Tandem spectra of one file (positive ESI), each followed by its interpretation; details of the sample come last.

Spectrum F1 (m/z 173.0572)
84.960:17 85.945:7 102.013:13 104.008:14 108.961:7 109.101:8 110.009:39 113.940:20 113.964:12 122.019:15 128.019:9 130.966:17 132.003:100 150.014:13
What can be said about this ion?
Ion formula probably C9H10NaO2+. This ion alone may not settle the call. Some main peaks are unassigned, so the spectrum may be mixed. Elutes at 1.1 min.

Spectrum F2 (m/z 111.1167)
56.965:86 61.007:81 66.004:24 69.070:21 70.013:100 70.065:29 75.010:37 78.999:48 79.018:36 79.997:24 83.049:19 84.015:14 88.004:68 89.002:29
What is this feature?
Precursor loses C3H6 to 69.070. Small ions: 69.070 C5H9+. Elutes at 1.3 min.

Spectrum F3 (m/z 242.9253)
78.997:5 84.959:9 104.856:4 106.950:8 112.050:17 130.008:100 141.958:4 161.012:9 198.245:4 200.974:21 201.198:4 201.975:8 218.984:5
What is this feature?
Reads as inorganic or metal-containing ion. A better scan would help confirm this. Confidence 0.78. Elutes at 1.1 min.

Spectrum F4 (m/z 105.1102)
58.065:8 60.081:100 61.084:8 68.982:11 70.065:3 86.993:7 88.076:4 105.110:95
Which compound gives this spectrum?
Likely Choline, C[N+](C)(C)CCO (C5H14NO, [M]+). What was isolated is the M+1 isotope of that ion. Confidence 0.84. Elutes at 1.1 min.

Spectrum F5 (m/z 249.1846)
84.960:7 118.078:22[C9H10+•] 133.065:3 160.125:7 161.096:100[C11H13O+] 162.099:6 174.900:11 176.119:5 190.944:14 202.895:2 206.917:4 208.913:2 208.955:7 226.925:5
Which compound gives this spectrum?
C16H25O2+; most likely C16H24O2 as [M+H]+. No structure assigned. Confidence 0.87. Elutes at 1.1 min.

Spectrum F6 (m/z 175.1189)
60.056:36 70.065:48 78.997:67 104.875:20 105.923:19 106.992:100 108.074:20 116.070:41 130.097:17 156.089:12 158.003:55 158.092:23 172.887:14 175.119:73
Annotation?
C6H15N4O2+; most likely C6H14N4O2 as [M+H]+. No structure assigned. Some main peaks are unassigned, so the spectrum may be mixed. Elutes at 1.2 min.

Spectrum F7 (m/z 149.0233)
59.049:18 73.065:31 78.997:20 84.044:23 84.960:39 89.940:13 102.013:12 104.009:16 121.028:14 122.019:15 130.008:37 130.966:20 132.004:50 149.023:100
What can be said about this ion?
Ion formula probably C8H5O3+. A better scan would help confirm this. Some main peaks are unassigned, so the spectrum may be mixed. Elutes at 1.2 min.

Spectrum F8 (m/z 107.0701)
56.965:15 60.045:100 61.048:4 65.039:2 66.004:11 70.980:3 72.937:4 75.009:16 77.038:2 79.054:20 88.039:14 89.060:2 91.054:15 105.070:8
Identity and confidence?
C4H11O3+; most likely C4H10O3 as [M+H]+. No structure assigned. Some main peaks are unassigned, so the spectrum may be mixed. Elutes at 1.3 min.

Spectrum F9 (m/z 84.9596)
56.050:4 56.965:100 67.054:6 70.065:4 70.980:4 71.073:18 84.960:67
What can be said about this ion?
Precursor loses CO to 56.965. Elutes at 1.2 min.

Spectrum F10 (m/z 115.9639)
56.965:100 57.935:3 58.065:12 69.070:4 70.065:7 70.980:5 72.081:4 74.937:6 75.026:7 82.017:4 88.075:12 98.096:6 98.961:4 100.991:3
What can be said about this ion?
Unassigned. Elutes at 1.1 min.

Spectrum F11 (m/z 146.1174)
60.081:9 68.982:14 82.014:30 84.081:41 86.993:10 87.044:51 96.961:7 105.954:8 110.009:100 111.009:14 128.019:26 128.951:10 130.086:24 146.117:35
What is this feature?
Ion formula probably C7H16NO2+. Some main peaks are unassigned, so the spectrum may be mixed. Elutes at 1.1 min.

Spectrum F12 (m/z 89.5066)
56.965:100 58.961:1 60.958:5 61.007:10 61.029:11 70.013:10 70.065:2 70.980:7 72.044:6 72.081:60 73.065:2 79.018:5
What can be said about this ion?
Unknown. Elutes at 1.2 min.

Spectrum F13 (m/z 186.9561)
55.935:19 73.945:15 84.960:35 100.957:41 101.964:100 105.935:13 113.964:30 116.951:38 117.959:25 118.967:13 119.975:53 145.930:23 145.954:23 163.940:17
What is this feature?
Reads as inorganic or metal-containing ion. Confidence 0.80. Elutes at 1.1 min.

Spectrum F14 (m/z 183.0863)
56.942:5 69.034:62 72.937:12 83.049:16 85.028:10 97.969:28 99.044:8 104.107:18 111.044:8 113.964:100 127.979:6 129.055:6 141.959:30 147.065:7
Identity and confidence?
The ion is C6H15O6+. Some main peaks are unassigned, so the spectrum may be mixed. Elutes at 1.3 min.

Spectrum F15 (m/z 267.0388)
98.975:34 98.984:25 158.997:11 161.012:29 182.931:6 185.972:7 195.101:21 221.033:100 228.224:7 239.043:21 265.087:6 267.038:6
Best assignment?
Likely calcium adduct ion: CaC7H15O8+. Confidence 0.75. Elutes at 1.2 min.

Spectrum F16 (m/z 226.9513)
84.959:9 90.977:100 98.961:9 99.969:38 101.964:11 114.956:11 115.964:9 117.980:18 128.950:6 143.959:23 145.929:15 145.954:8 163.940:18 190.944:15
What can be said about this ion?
Reads as inorganic or metal-containing ion. Confidence 0.65. Elutes at 1.1 min.

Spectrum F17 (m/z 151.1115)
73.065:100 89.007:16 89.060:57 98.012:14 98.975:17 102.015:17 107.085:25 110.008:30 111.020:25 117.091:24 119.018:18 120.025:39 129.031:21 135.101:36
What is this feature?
Ion formula probably C10H15O+. Some main peaks are unassigned, so the spectrum may be mixed. Elutes at 1.3 min.

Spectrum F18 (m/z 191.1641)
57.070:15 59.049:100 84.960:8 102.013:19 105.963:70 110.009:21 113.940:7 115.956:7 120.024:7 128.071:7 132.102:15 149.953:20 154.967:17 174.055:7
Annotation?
C10H23O3+; most likely C10H22O3 as [M+H]+. No structure assigned. Some main peaks are unassigned, so the spectrum may be mixed. Elutes at 1.2 min.

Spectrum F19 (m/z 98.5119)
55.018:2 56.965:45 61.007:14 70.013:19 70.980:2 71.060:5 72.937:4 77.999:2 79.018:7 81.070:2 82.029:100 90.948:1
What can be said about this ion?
No annotation. Elutes at 1.1 min.

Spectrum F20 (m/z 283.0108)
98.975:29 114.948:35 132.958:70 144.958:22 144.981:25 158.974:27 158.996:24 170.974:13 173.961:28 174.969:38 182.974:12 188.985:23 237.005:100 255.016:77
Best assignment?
Reads as inorganic or metal-containing ion. Confidence 0.80. Elutes at 1.2 min.

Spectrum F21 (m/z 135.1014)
56.965:9 60.987:3 72.081:3 73.065:100[C4H9O+] 74.068:4 76.933:4 78.997:9 89.060:24[C4H9O2+] 90.091:4 99.935:13 107.049:3 117.945:4 117.960:6 118.032:3
What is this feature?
C6H15O3+; most likely C6H14O3 as [M+H]+. No structure assigned. Class: Organooxygen compounds. A better scan would help confirm this. Confidence 0.90. Elutes at 1.1 min.
Candidates for C6H14O3 [M+H]+, with the chance of each: 42% 2-(2-Ethoxyethoxy)ethanol, CCOCCOCCO | 58% none of these

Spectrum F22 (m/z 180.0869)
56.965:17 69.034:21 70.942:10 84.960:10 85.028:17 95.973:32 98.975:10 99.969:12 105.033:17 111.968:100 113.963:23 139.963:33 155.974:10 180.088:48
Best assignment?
C6H14NO5+; most likely C6H10O5 as [M+NH4]+. No structure assigned. Some main peaks are unassigned, so the spectrum may be mixed. Elutes at 1.2 min.

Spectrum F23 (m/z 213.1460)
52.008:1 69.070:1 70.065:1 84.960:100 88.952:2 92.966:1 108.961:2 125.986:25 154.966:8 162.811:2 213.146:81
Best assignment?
Reads as inorganic or metal-containing ion. Confidence 0.80. Elutes at 1.1 min.

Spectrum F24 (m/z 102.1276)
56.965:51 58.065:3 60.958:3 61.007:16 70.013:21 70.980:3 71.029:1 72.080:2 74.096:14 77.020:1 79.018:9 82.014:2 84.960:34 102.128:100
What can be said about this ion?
The ion is C6H16N+. Some main peaks are unassigned, so the spectrum may be mixed. Elutes at 1.1 min.

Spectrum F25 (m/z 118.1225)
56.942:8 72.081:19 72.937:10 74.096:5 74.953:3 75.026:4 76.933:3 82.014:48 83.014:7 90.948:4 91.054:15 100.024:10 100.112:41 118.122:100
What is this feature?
The ion is C6H16NO+. Elutes at 1.1 min.

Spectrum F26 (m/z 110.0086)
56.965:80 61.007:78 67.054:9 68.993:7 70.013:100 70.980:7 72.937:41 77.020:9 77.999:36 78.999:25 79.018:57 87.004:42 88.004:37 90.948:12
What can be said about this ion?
Unassigned. Elutes at 1.2 min.

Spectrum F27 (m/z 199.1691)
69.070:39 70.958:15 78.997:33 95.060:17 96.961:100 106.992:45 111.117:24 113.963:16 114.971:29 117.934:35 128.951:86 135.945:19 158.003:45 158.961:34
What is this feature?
Ion formula probably C12H23O2+. Some main peaks are unassigned, so the spectrum may be mixed. Elutes at 1.1 min.

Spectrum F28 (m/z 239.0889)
59.049:28[C3H7O+] 64.982:5 69.033:8[C4H5O+] 79.109:5 85.028:12[C4H5O2+] 91.054:7[C7H7+] 97.028:5[C5H5O2+] 105.033:99[C7H5O+] 131.118:7 163.075:89[C10H11O2+] 174.969:45 216.978:8 239.087:100[C10H16NaO5+ (precursor)]
What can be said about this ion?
[M+Na]+ of C10H16O5; best candidate, uncertain: Lactone G (AA-DEG), O=C1CCCCC(=O)OCCOCCO1. This ion alone may not settle the call. Confidence 0.60. Elutes at 1.2 min.

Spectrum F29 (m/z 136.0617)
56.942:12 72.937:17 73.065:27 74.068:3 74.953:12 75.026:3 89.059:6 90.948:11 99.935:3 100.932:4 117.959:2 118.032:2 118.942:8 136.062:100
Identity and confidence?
Ion formula probably C5H6N5+. Elutes at 1.1 min.

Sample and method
Organisms in the study include: Aspergillaceae sp., Meruliaceae sp.
MS platform: Q Exactive Plus
Method: reverse phase LC-MS/MS, Q Exactive Plus
Material: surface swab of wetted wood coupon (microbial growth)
Extract: ethanol swab extract
Dataset: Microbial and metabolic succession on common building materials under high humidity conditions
